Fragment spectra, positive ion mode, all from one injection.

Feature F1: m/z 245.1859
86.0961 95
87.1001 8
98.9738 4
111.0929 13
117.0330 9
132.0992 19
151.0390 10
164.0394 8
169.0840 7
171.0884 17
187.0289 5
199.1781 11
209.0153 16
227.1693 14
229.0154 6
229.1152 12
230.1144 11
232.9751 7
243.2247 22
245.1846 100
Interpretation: Likely formula C12H24N2O3 ([M+H]+, ion C12H25N2O3+). tR 1.6 min.

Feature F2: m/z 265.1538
103.0608 6
105.0505 5
111.1191 6
118.0849 14 = C5H12NO2+
120.0810 100 = C8H10N+
121.0839 9
135.1213 8
136.0629 9
147.0147 7
154.0564 7
161.0370 7
167.1096 9
182.9913 5
196.1280 10
202.0736 9
203.1351 3
205.0810 5
206.0982 5
211.0667 7
212.9428 3
212.9581 4
213.0566 7
213.1322 7
217.0081 6
218.1040 5
219.1137 4 = C12H15N2O2+ loss of C2H6O
219.1426 5
221.0353 6
221.1361 5
232.1437 5
233.1471 5
243.0881 8
263.1037 7
263.1510 11
265.1526 75
Interpretation: Likely formula C14H20N2O3 ([M+H]+, ion C14H21N2O3+). Class: Carboxylic acids and derivatives. Estimated probability 0.89. tR 1.5 min.
Possible structures for C14H20N2O3 [M+H]+ (probability): Phenylalanylvaline, CC(C)C(NC(=O)C(N)Cc1ccccc1)C(=O)O, p=16% | none of these, p=84%

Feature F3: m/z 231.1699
86.0962 100 = C5H12N+
87.0959 4
118.0872 5
185.1642 9 = C10H21N2O+ loss of CH2O2
186.1651 3
215.0924 4
231.1706 89 = precursor
Interpretation: Likely formula C11H22N2O3 ([M+H]+, ion C11H23N2O3+). Class: Carboxylic acids and derivatives. A better scan would help confirm this. Estimated probability 0.93. tR 0.7 min.
Possible structures for C11H22N2O3 [M+H]+ (probability): CCCCNCC(=O)NC(C(=O)O)C(C)C, p=30% | Leucylvaline, CC(C)CC(N)C(=O)NC(C(=O)O)C(C)C, p=11% | H-Ile-Val-OH, CCC(C)C(N)C(=O)NC(C(=O)O)C(C)C, p=6% | Valylleucine, CC(C)CC(NC(=O)C(N)C(C)C)C(=O)O, p=4% | none of these, p=49%

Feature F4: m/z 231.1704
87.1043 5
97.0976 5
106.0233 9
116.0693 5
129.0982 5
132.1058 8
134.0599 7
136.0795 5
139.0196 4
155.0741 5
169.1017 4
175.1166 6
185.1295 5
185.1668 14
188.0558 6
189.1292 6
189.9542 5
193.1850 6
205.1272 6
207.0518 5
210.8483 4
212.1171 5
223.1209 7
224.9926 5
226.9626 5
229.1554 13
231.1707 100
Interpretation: Composition C11H23N2O3+; not identified further. A better scan would help confirm this. tR 1.2 min.

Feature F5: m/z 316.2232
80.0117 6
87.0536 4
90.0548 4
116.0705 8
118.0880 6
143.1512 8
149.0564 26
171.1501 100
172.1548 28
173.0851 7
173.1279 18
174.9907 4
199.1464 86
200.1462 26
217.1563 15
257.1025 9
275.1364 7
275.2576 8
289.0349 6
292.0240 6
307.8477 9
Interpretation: Ion formula probably C15H30N3O4+. A better scan would help confirm this. tR 1.9 min.

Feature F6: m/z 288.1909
86.1040 13
121.0196 9
129.1010 100 = C6H13N2O+
130.1070 18
132.0957 16
136.0720 7 = C3H10N3O3+
140.0273 11
149.1318 10 = C11H17+
157.0836 7
157.1009 19 = C12H13+
161.0449 5
164.0713 11
184.0610 12
210.1188 8
215.1387 6 = C10H19N2O3+ loss of C3H7NO
228.0206 7
250.1176 12
271.1844 6
Interpretation: Ion formula probably C13H26N3O4+. A better scan would help confirm this. Estimated probability 0.71. tR 2.0 min.
Possible structures for C13H25N3O4 [M+H]+ (probability): Gly-Val-Ile, CCC(C)C(NC(=O)C(NC(=O)CN)C(C)C)C(=O)O, p=12% | Gly-Val-Leu, CC(C)CC(NC(=O)C(NC(=O)CN)C(C)C)C(=O)O, p=7% | none of these, p=81%

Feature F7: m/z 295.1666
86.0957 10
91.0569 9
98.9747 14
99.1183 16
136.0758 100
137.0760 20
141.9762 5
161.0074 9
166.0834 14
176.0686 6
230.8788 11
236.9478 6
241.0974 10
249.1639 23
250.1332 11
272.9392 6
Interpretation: Ion formula probably C15H23N2O4+. tR 1.4 min.

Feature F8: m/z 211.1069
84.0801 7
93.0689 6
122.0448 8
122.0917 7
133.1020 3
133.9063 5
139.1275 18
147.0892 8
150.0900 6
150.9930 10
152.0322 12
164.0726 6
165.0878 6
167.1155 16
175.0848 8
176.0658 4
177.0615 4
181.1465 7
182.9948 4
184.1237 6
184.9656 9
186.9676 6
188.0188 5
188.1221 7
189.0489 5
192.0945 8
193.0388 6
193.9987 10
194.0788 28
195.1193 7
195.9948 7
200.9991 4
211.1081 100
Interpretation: Ion formula probably C10H15N2O3+. tR 1.2 min.

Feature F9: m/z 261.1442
83.0587 4
84.0447 6 = C4H6NO+
86.0984 4
98.9771 4
102.0543 5 = C4H8NO2+
132.1043 6
143.1171 15 = C7H15N2O+
171.1133 7 = C8H15N2O2+ loss of C3H6O3
197.1299 49
198.1284 9
213.1235 5 = C10H17N2O3+ loss of CH4O2
225.1233 9 = C11H17N2O3+ loss of 2 H2O
241.8290 3
242.1500 31
243.1329 100 = C11H19N2O4+ loss of H2O
244.1381 13
256.1938 3
Interpretation: Likely formula C11H20N2O5 ([M+H]+, ion C11H21N2O5+). Class: Carboxylic acids and derivatives. A better scan would help confirm this. Estimated probability 0.87. tR 0.6 min.
Possible structures for C11H20N2O5 [M+H]+ (probability): gamma-Glutamylleucine, CC(C)CC(NC(=O)CCC(N)C(=O)O)C(=O)O, p=27% | Glu-Leu, CC(C)CC(NC(=O)C(N)CCC(=O)O)C(=O)O, p=7% | gamma-Glu-Ile, CCC(C)C(NC(=O)CCC(N)C(=O)O)C(=O)O, p=5% | none of these, p=61%

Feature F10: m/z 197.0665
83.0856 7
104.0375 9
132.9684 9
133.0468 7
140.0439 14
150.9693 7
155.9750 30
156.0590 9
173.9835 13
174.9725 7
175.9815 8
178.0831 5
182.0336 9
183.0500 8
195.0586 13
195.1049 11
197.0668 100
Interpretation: Composition C7H9N4O3+; not identified further. A better scan would help confirm this. tR 0.8 min.

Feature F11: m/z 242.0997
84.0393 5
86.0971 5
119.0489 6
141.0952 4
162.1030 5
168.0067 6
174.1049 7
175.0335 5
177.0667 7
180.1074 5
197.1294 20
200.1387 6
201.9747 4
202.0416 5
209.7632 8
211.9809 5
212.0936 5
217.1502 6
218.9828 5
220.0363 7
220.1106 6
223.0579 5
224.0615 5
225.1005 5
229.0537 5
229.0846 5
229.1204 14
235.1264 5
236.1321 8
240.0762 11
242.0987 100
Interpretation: Composition C9H17NNaO5+; not identified further. This ion alone may not settle the call. tR 0.6 min.

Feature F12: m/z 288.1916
76.0419 7
84.9581 5
116.0742 7
118.0375 7
118.0880 6
129.1004 9
129.9685 7
130.0670 6
140.1062 7 = C8H14NO+
143.1183 94 = C7H15N2O+
171.1123 100 = C8H15N2O2+
172.1138 12
173.0943 7
209.1340 5
215.1414 7
217.0759 9
217.1544 32 = C10H21N2O3+ loss of C3H5NO
219.0170 7
227.1274 6 = C12H19O4+ loss of CH7N3
240.9623 6
242.0799 5
244.1595 7
248.0671 7
256.1435 5
261.0839 5
270.1766 10
275.0566 9
282.0160 5
288.1942 5 = precursor
Interpretation: Likely formula C13H25N3O4 ([M+H]+, ion C13H26N3O4+). Estimated probability 0.80. tR 1.0 min.
Possible structures for C13H25N3O4 [M+H]+ (probability): Gly-Ile-Val, CCC(C)C(NC(=O)CN)C(=O)NC(C(=O)O)C(C)C, p=16% | Gly-Leu-Val, CC(C)CC(NC(=O)CN)C(=O)NC(C(=O)O)C(C)C, p=11% | Ala-Val-Val, CC(N)C(=O)NC(C(=O)NC(C(=O)O)C(C)C)C(C)C, p=5% | CNCC(=O)NC(C(=O)NC(C(=O)O)C(C)C)C(C)C (in silico), p=3% | none of these, p=65%

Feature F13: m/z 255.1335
82.0646 8 = C5H8N+
84.0812 8 = C5H10N+
98.0951 6
110.0715 5
122.0594 16 = C7H8NO+
122.9742 9
131.9729 6
132.0829 9
135.0457 8
138.0986 4
146.0991 6
147.0912 7 = C9H11N2+
148.1124 100 = C10H14N+
149.0776 9
153.1101 7
158.1019 9
159.0785 5
163.1198 10
169.9769 5
175.0785 7
175.1215 61 = C11H15N2+ loss of CH4O4
176.1081 6
177.1110 7 = C8H17O4+ loss of C4H2N2
178.1054 4
191.9710 5
194.9682 8
209.9782 8
218.1154 10
219.1210 6
231.1372 5
237.1227 4 = C12H17N2O3+ loss of H2O
Interpretation: [M+H]+ of C12H18N2O4; best candidate, uncertain: pyrraline, NC(CCCCn1c(C=O)ccc1CO)C(=O)O. Estimated probability 0.53. tR 0.7 min.
Possible structures for C12H18N2O4 [M+H]+ (probability): pyrraline, NC(CCCCn1c(C=O)ccc1CO)C(=O)O, p=53% | none of these, p=47%

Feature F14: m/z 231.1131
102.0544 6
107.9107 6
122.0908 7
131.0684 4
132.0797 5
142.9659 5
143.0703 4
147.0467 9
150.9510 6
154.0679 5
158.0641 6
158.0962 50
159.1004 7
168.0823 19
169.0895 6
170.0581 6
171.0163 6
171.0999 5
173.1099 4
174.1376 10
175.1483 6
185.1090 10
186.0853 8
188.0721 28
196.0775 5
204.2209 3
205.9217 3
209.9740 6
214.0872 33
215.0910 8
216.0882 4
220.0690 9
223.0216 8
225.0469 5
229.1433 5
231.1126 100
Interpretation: Likely formula C13H14N2O2 ([M+H]+, ion C13H15N2O2+). tR 1.8 min.

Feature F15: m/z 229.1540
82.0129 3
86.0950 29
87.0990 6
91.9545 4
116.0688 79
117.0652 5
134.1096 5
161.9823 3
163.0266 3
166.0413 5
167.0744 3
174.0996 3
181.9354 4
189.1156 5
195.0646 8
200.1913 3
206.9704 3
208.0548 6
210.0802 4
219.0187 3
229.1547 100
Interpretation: Composition C11H21N2O3+; not identified further. A better scan would help confirm this. tR 1.1 min.

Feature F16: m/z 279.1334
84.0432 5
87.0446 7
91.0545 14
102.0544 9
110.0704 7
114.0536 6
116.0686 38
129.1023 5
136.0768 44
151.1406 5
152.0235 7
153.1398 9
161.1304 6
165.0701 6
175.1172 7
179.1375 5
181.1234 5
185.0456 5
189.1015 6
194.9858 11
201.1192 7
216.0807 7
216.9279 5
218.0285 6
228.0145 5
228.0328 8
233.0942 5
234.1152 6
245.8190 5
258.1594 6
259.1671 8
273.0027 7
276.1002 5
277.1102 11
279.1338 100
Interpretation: Composition C14H19N2O4+; not identified further. A better scan would help confirm this. tR 0.7 min.

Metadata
Sample origin: Homo sapiens
Acquired on: maXis
Sample metadata: material: feces; clinical group: liver cirrhosis; extract: methanol-water (1:1); method: reverse phase C18, ESI positive, maXis II
Dataset: twin study
Keywords: fecal, NAFLD, twins
